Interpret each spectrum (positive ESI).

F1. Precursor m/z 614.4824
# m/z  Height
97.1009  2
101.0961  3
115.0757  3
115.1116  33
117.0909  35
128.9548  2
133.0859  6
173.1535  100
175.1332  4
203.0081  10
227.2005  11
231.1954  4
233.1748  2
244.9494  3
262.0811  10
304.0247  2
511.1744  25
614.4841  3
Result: Ion formula probably C31H68NO10+. (p = 0.51). Retention 385 s.
Assigned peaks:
- 614.4841: C31H68NO10+ precursor
- 231.1954: C13H27O3+
- 227.2005: C14H27O2+
- 173.1535: C10H21O2+
- 133.0859: C6H13O3+
- 117.0909: C6H13O2+
- 115.1116: C7H15O+

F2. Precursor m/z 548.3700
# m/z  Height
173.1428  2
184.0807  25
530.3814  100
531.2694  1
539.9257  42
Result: Ion formula probably C28H55NO7P+. Some main peaks are unassigned, so the spectrum may be mixed. Retention 491 s.

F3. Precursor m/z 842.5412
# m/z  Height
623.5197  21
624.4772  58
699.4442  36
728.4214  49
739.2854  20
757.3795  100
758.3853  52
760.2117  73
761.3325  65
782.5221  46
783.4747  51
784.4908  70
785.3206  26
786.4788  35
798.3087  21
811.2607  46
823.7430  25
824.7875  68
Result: Precursor loses C4H8 to 786.4788, C2H4O2 to 782.5221. Retention 677 s.

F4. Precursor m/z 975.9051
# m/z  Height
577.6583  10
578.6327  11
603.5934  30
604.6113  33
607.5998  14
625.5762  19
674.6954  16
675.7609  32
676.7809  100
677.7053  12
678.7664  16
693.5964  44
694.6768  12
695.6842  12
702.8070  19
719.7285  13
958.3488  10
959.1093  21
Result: Ion formula probably C61H119N2O6+. This ion alone may not settle the call. Retention 1797 s.

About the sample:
MS platform: LTQ Velos ETD
Study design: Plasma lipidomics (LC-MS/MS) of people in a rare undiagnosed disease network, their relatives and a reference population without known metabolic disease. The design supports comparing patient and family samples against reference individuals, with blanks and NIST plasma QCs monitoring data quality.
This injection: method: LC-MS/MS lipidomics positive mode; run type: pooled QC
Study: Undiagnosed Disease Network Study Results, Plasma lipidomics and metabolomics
